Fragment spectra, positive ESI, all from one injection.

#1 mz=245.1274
70.0644:195[C4H8N+] 77.0390:95[C6H5+] 86.0962:500[C5H12N+] 98.0610:76 101.0125:135 102.9664:86 112.0272:88 120.0804:507[C8H10N+] 121.0819:75 125.0705:75[C6H9N2O+] 131.0483:122[C9H7O+] 145.0071:400 153.0660:125[C7H9N2O2+ (loss of C7H8)] 154.0730:999[C7H10N2O2+•] 163.0184:158 172.1126:210 217.1314:121 245.1279:139[C14H17N2O2+ (precursor)]
Annotation: [M+H]+ of C14H16N2O2; a weak lead is cyclo(L-Phe-D-Pro), O=C1NC(Cc2ccccc2)C(=O)N2CCCC12 or something close to it. Observed at 2.8 min.
Candidates for C14H16N2O2 [M+H]+, with the chance of each: cyclo(L-Phe-D-Pro), O=C1NC(Cc2ccccc2)C(=O)N2CCCC12, p=0.58 | none of these, p=0.42

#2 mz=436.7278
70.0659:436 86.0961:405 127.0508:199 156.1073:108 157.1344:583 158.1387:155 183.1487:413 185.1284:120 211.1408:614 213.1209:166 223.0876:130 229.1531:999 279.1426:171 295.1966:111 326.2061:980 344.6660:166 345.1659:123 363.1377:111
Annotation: Low-mass fragments fit 86.0961 C5H12N+. No confident formula. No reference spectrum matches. Observed at 2.7 min.

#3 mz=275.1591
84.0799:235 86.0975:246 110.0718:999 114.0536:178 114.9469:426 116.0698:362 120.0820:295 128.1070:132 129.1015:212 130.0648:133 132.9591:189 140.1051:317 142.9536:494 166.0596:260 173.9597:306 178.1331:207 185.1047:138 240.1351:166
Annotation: Mass differences fit C6H10O4 to 129.1015. Low-mass fragments fit 130.0648 C9H8N+, 128.1070 C7H14NO+, 116.0698 C5H10NO2+, 84.0799 C5H10N+. No confident formula. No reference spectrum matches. Observed at 2.1 min.

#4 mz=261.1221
70.0654:121[C4H8N+] 91.0565:50 98.9755:999 99.9779:66 103.0555:52 107.0488:250[C7H7O+] 113.0708:53[C5H9N2O+] 116.0700:158[C5H10NO2+] 116.9845:82 119.0481:90[C8H7O+] 120.0804:457[C8H10N+] 136.0750:141[C8H10NO+] 154.0740:120[C7H10N2O2+•] 155.0801:61[C7H11N2O2+] 158.9739:46 158.9959:138 177.0049:39 261.1209:65[C14H17N2O3+ (precursor)]
Annotation: Composition C14H17N2O3+; not identified further. This scan alone may not settle the call. Observed at 2.0 min.

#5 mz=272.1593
70.0658:507[C4H8N+] 84.0447:741[C4H6NO+] 84.0806:636[C5H10N+] 86.0970:158[C5H12N+] 96.0452:124 102.0548:212[C4H8NO2+] 113.0713:73[C5H9N2O+] 127.0860:472[C6H11N2O+] 129.1014:999[C6H13N2O+] 130.0848:70[C6H12NO2+] 132.1014:89[C6H14NO2+] 141.0644:219[C6H9N2O2+] 147.1119:103[C6H15N2O2+] 155.0811:168[C7H11N2O2+] 169.0601:81[C7H9N2O3+] 226.1532:202[C11H20N3O2+ (loss of CH2O2)] 243.1673:96 260.1970:193
Annotation: Tentative composition C12H22N3O4+. Observed at 2.1 min.

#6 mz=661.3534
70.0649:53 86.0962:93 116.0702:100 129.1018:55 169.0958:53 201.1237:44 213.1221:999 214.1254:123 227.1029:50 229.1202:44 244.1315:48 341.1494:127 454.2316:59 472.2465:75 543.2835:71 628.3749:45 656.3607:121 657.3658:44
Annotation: Low-mass fragments fit 129.1018 C6H13N2O+, 116.0702 C5H10NO2+, 86.0962 C5H12N+, 70.0649 C4H8N+. No confident formula. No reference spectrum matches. Observed at 3.1 min.

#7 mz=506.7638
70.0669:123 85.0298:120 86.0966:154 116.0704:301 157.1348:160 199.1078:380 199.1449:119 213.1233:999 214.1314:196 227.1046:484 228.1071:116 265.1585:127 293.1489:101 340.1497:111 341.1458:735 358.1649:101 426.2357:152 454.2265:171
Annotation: Low-mass fragments fit 116.0704 C5H10NO2+, 86.0966 C5H12N+. No confident formula. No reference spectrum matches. Observed at 3.0 min.

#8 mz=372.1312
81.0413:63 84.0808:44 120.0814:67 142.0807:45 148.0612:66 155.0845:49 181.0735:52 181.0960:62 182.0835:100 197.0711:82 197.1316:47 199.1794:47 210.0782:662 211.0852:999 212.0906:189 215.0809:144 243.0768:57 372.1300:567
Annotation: Mass differences fit C6H10O5 to 210.0782. Low-mass fragments fit 148.0612 C6H6N5+. No confident formula. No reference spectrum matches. Observed at 2.4 min.

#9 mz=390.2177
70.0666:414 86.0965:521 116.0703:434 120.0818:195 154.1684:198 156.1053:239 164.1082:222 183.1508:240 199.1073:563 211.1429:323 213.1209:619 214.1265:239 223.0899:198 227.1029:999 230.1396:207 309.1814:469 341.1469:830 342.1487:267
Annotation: Low-mass fragments fit 116.0703 C5H10NO2+, 86.0965 C5H12N+. No confident formula. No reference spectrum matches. Observed at 2.6 min.

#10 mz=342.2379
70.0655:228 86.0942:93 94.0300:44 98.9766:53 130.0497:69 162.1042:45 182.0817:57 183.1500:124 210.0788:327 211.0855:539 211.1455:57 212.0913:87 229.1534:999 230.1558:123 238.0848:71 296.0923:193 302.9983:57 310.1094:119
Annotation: Composition C17H32N3O4+; not identified further. This scan alone may not settle the call. Observed at 2.6 min.

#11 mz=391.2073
70.0661:342 86.0968:419[C5H12N+] 112.0757:999[C6H10NO+] 136.0780:378 142.0879:155 196.0963:176[C10H14NO3+] 199.1061:132[C9H15N2O3+] 211.1421:165 213.1250:179 214.1074:160[C10H16NO4+] 216.1223:130[C10H18NO4+] 227.1025:487[C10H15N2O4+] 229.1540:402[C11H21N2O3+] 232.1183:533 271.1655:483[C13H23N2O4+] 340.1837:252 341.1411:296 355.1871:524
Annotation: Likely formula C17H30N2O8 ([M+H]+, ion C17H31N2O8+). This scan alone may not settle the call. Observed at 2.7 min.

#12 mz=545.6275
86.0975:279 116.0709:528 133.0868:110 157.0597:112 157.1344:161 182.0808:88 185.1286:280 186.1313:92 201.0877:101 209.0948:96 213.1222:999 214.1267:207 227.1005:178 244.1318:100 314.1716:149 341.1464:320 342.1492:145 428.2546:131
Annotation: Low-mass fragments fit 157.0597 C6H9N2O3+, 116.0709 C5H10NO2+. No confident formula. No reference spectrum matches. Observed at 2.9 min.

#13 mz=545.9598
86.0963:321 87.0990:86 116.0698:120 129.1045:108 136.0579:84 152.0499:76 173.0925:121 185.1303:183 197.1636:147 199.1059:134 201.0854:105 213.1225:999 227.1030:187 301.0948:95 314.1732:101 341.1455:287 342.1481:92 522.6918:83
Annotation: Low-mass fragments fit 116.0698 C5H10NO2+, 86.0963 C5H12N+. No confident formula. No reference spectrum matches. Observed at 3.0 min.

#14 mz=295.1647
86.0964:76[C5H12N+] 91.0543:188[C7H7+] 98.9749:48 107.0494:38 119.0489:124[C8H7O+] 120.0530:30 128.1080:31 129.1028:25 132.1016:29 136.0755:999[C8H10NO+] 173.0800:34 173.9604:31 174.9625:30 175.1152:31 176.9920:43 206.1167:27 243.0838:26 256.9608:26
Annotation: [M+H]+ of C15H22N2O4; probably H-Tyr-Leu-OH, CC(C)CC(NC(=O)C(N)Cc1ccc(O)cc1)C(=O)O or a near isomer. Observed at 2.4 min.
Candidates for C15H22N2O4 [M+H]+, with the chance of each: H-Tyr-Leu-OH, CC(C)CC(NC(=O)C(N)Cc1ccc(O)cc1)C(=O)O, p=0.38 | H-Tyr-Ile-OH, CCC(C)C(NC(=O)C(N)Cc1ccc(O)cc1)C(=O)O, p=0.09 | none of these, p=0.53

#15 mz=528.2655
70.0649:82[C4H8N+] 116.0706:113[C5H10NO2+] 141.1019:41[C7H13N2O+] 157.0972:235[C7H13N2O2+] 185.0917:304[C8H13N2O3+] 201.1220:91[C9H17N2O3+] 213.0863:419[C9H13N2O4+] 214.0909:47 228.1326:40[C10H18N3O3+] 229.1173:40 282.1085:90 298.1772:47 300.1184:999[C12H18N3O6+] 301.1233:177 326.1723:92[C20H24NO3+] 385.2083:195 413.2029:210 414.2038:59
Annotation: Likely formula C23H37N5O9 ([M+H]+, ion C23H38N5O9+). Observed at 2.5 min.

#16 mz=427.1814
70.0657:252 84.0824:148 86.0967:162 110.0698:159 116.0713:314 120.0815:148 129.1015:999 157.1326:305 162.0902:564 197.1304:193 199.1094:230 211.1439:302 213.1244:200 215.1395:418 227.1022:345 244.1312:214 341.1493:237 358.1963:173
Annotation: Low-mass fragments fit 86.0967 C5H12N+. No confident formula. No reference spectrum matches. Observed at 2.4 min.

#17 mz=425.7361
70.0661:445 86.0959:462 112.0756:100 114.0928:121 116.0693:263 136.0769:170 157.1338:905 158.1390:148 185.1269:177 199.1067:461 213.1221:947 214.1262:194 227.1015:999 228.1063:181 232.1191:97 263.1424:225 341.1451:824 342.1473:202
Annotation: Low-mass fragments fit 112.0756 C6H10NO+, 86.0959 C5H12N+. No confident formula. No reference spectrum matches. Observed at 2.9 min.

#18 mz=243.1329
58.9981:91 84.0446:999[C4H6NO+] 85.0490:102 86.0956:939[C5H12N+] 98.9756:249 100.9803:171 101.0077:115 113.0721:107 125.0800:88 129.0654:345[C5H9N2O2+] 141.1082:103 152.1087:112 154.0697:112 165.0713:111 197.1301:222 200.9797:88 209.0876:130 228.0559:108
Annotation: Likely formula C11H18N2O4 ([M+H]+, ion C11H19N2O4+). Observed at 2.2 min.
Candidates for C11H18N2O4 [M+H]+, with the chance of each: Pyroglutamylleucine, CC(C)CC(NC(=O)C1CCC(=O)N1)C(=O)O, p=0.09 | PyroglutamylIsoleucine, CCC(C)C(NC(=O)C1CCC(=O)N1)C(=O)O, p=0.03 | none of these, p=0.88

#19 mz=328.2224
70.0657:237[C4H8N+] 84.0826:91 86.0969:83[C5H12N+] 107.0482:58[C7H7O+] 129.1026:66[C6H13N2O+] 130.1085:55 136.0747:140[C8H10NO+] 147.1130:103[C6H15N2O2+] 169.1320:63[C9H17N2O+] 183.1475:133[C10H19N2O+] 185.0931:102 197.1288:57 213.0851:181[C9H13N2O4+] 215.1382:415[C10H19N2O3+] 229.1538:999[C11H21N2O3+ (loss of C5H9NO)] 230.1586:100 244.1638:110[C11H22N3O3+ (loss of C5H8O)] 245.1694:65
Annotation: [M+H]+ of C16H29N3O4; a weak lead is CCC(C)C(NC(=O)C1CCCN1C(=O)C(N)C(C)C)C(=O)O or something close to it. Observed at 2.2 min.
Candidates for C16H29N3O4 [M+H]+, with the chance of each: CCC(C)C(NC(=O)C1CCCN1C(=O)C(N)C(C)C)C(=O)O, p=0.32 | Diprotin B, CC(C)CC(NC(=O)C1CCCN1C(=O)C(N)C(C)C)C(=O)O, p=0.21 | Ile-Pro-Val, CCC(C)C(N)C(=O)N1CCCC1C(=O)NC(C(=O)O)C(C)C, p=0.04 | none of these, p=0.43

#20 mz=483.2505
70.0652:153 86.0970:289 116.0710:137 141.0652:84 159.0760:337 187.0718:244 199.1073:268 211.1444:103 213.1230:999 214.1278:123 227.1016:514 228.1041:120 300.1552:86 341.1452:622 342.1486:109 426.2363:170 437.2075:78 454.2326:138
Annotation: Low-mass fragments fit 159.0760 C6H11N2O3+, 141.0652 C6H9N2O2+, 70.0652 C4H8N+. No confident formula. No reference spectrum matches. Observed at 2.8 min.

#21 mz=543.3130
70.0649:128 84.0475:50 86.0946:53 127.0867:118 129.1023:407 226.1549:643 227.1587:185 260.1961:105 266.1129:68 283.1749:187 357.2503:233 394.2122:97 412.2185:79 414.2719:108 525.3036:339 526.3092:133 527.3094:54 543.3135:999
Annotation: Mass differences fit H2O to 525.3036, C5H7NO3 to 414.2719. Low-mass fragments fit 129.1023 C6H13N2O+, 127.0867 C6H11N2O+, 70.0649 C4H8N+. Ranked ion formulas (unconfirmed): C27H44N4NaO6+ 0.09. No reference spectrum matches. Observed at 2.2 min.

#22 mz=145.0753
60.9894:83 77.0392:55[C6H5+ (loss of C3H4N2)] 91.0545:119[C7H7+ (loss of C2H2N2)] 94.0650:48 98.0957:39 101.0403:139 102.0341:65[C7H4N+ (loss of C2H5N)] 104.0091:43 104.0533:46 117.0579:102 123.0059:53 128.0491:938[C9H6N+ (loss of NH3)] 129.0475:268 130.0389:38 132.9996:43 145.0764:999[C9H9N2+ (precursor)]
Annotation: Likely formula C9H8N2 ([M+H]+, ion C9H9N2+). This scan alone may not settle the call. Observed at 2.9 min.
Candidates for C9H8N2 [M+H]+, with the chance of each: 2-aminoquinoline, Nc1ccc2ccccc2n1, p=0.22 | 4-Aminoquinoline, Nc1ccnc2ccccc12, p=0.14 | 8-Aminoquinoline, Nc1cccc2cccnc12, p=0.07 | isoquinolin-1-amine, Nc1nccc2ccccc12, p=0.03 | none of these, p=0.54

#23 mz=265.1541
70.0640:32 72.0816:165 77.0400:59 86.0989:38 103.0539:100[C8H7+] 118.0851:27 120.0803:999[C8H10N+] 121.0830:73 136.0580:48 145.0088:248 146.0116:47 152.0473:35 155.0393:28 163.0208:50 166.0838:51 202.0873:34 211.0905:31 225.0350:28
Annotation: [M+H]+ of C14H20N2O3; a weak lead is Phenylalanylvaline, CC(C)C(NC(=O)C(N)Cc1ccccc1)C(=O)O or something close to it. Likely class: Carboxylic acids and derivatives. Observed at 2.8 min.

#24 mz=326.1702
70.0324:25 70.0658:30 84.0813:253[C5H10N+] 85.0856:33 86.0960:34 93.0708:51 102.0552:45[C4H8NO2+] 103.0542:136[C8H7+] 120.0806:999[C8H10N+] 121.0825:50 129.1018:440[C6H13N2O+] 183.1487:35 199.0708:36 213.1212:26 217.0775:30 229.1539:54[C11H21N2O3+ (loss of C4H3NO2)] 235.1066:28 240.1358:50
Annotation: Tentative composition C15H24N3O5+. This spectrum alone may not be enough to confirm it. Observed at 2.5 min.

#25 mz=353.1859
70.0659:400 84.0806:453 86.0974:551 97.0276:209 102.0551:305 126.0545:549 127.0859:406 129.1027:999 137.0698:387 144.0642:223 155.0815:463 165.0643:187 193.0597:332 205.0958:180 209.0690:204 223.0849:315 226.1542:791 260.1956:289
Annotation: Low-mass fragments fit 144.0642 C6H10NO3+, 126.0545 C6H8NO2+, 102.0551 C4H8NO2+, 84.0806 C5H10N+. No confident formula. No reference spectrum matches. Observed at 2.4 min.

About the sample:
Species: Pseudomonas aeruginosa
MS platform: impact
Medium: Cordwell artificial sputum medium
Strain: PAO1
Setting: static 24-well plate, 37 C
Porcine gastric mucin % w/v: 1
Time: 72 h
Dataset: Artificial Sputum Medium Formulation Impacts Psuedomonas aeruginosa Chemotype
Keywords: artificial sputum medium, ASM, Biofilm
MassIVE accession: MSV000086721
